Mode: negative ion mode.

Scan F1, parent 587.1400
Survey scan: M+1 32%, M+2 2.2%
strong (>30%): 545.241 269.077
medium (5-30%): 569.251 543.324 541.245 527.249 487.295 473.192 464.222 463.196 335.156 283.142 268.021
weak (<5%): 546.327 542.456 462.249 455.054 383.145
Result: Tentative composition C28H27O14-. Some main peaks are unassigned, so the spectrum may be mixed. Observed at 3416 s. Collision energy 35.

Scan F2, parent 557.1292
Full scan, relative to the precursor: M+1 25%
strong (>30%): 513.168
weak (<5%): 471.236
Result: Tentative composition C27H25O13-. A better scan would help confirm this. Some main peaks are unassigned, so the spectrum may be mixed. Observed at 3417 s. Collision energy 35.

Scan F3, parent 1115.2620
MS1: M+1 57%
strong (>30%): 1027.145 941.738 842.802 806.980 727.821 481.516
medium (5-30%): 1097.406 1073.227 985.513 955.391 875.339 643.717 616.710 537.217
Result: Tentative composition C54H51O26-. Another ion of the same compound would help confirm this. Some main peaks are unassigned, so the spectrum may be mixed. Observed at 3417 s. Collision energy 35.

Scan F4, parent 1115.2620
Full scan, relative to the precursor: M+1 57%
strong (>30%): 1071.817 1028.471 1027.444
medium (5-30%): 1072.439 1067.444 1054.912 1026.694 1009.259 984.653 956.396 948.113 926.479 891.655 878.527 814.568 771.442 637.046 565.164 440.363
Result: Tentative composition C54H51O26-. Another ion of the same compound would help confirm this. Some main peaks are unassigned, so the spectrum may be mixed. Observed at 3418 s. Collision energy 35.

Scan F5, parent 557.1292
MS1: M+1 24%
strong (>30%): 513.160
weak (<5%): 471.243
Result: Tentative composition C27H25O13-. A better scan would help confirm this. Some main peaks are unassigned, so the spectrum may be mixed. Observed at 3419 s. Collision energy 35.

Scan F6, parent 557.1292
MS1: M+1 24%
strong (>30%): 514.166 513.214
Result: Tentative composition C27H25O13-. A better scan would help confirm this. Some main peaks are unassigned, so the spectrum may be mixed. Observed at 3419 s. Collision energy 35.

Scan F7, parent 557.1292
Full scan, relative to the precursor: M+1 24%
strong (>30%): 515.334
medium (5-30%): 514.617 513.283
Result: Tentative composition C27H25O13-. A better scan would help confirm this. Some main peaks are unassigned, so the spectrum may be mixed. Observed at 3419 s. Collision energy 35.

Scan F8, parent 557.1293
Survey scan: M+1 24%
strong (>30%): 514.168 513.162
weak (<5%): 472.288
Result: Tentative composition C27H25O13-. A better scan would help confirm this. Some main peaks are unassigned, so the spectrum may be mixed. Observed at 3421 s. Collision energy 35.

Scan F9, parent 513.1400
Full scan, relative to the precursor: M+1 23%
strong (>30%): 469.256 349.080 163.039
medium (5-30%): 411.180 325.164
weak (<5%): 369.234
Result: Ion formula C26H25O11-; adduct and structure open. A better scan would help confirm this. Observed at 3421 s. Collision energy 35.

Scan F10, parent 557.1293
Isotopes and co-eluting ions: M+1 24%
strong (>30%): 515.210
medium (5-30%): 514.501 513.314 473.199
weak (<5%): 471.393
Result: Tentative composition C27H25O13-. A better scan would help confirm this. Some main peaks are unassigned, so the spectrum may be mixed. Observed at 3421 s. Collision energy 35.

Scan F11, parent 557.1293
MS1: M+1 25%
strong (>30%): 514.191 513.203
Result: Tentative composition C27H25O13-. A better scan would help confirm this. Some main peaks are unassigned, so the spectrum may be mixed. Observed at 3422 s. Collision energy 35.

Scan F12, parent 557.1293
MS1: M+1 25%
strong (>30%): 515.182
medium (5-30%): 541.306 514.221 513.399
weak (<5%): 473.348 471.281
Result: Tentative composition C27H25O13-. A better scan would help confirm this. Some main peaks are unassigned, so the spectrum may be mixed. Observed at 3423 s. Collision energy 35.

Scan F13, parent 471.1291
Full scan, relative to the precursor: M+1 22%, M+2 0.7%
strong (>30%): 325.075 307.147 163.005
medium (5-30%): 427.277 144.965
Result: Ranked ion formulas (unconfirmed): C23H21F2N4O3S-, score 0.23. Observed at 3424 s. Collision energy 35.

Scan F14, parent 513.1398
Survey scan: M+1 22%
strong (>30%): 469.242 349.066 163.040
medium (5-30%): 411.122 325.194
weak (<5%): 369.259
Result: Ion formula C26H25O11-; adduct and structure open. A better scan would help confirm this. Some main peaks are unassigned, so the spectrum may be mixed. Observed at 3425 s. Collision energy 35.

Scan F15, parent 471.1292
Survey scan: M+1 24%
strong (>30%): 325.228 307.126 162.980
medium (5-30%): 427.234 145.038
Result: Ion formula C24H23O10-; adduct and structure open. A better scan would help confirm this. Some main peaks are unassigned, so the spectrum may be mixed. Observed at 3428 s. Collision energy 35.

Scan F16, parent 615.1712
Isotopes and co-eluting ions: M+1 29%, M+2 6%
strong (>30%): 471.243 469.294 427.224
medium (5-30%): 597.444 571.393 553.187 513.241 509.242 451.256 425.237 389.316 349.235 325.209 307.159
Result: Ion formula C30H31O14-; adduct and structure open. A better scan would help confirm this. Some main peaks are unassigned, so the spectrum may be mixed. Observed at 3431 s. Collision energy 35.

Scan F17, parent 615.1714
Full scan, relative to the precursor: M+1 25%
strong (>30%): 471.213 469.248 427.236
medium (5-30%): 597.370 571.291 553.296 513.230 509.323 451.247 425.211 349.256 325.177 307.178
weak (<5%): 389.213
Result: Ion formula C30H31O14-; adduct and structure open. A better scan would help confirm this. Some main peaks are unassigned, so the spectrum may be mixed. Observed at 3433 s. Collision energy 35.

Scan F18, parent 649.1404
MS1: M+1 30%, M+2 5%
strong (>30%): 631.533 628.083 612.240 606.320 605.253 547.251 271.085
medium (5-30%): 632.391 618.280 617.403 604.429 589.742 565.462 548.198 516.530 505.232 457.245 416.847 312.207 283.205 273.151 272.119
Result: Tentative composition C29H29O17-. Some main peaks are unassigned, so the spectrum may be mixed. Observed at 3441 s. Collision energy 35.

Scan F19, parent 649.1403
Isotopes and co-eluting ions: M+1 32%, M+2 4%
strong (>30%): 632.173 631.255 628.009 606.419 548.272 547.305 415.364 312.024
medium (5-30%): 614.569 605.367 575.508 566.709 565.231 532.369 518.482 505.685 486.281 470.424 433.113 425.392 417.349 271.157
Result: Tentative composition C29H29O17-. Some main peaks are unassigned, so the spectrum may be mixed. Observed at 3443 s. Collision energy 35.

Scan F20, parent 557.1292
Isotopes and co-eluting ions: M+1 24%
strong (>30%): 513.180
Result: Tentative composition C27H25O13-. A better scan would help confirm this. Some main peaks are unassigned, so the spectrum may be mixed. Observed at 3444 s. Collision energy 35.

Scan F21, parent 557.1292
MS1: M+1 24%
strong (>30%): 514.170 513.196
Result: Tentative composition C27H25O13-. A better scan would help confirm this. Some main peaks are unassigned, so the spectrum may be mixed. Observed at 3445 s. Collision energy 35.

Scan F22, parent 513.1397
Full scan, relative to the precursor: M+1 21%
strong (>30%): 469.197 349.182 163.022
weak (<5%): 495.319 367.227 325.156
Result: C26H25O11-; most likely C26H26O11 as [M-H]-. No structure assigned. A better scan would help confirm this. Estimated probability 0.91. Observed at 3445 s. Collision energy 35.

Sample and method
Listed for the study as a whole: Petroselinum crispum, blank sample
Acquired on: LTQ-FT (Thermo Fisher Scientific)
Sample metadata: treatment: cultivation shelf grown; tissue: shoot; cultivar: Paramount
Data set: LC-MS analysis of parsley
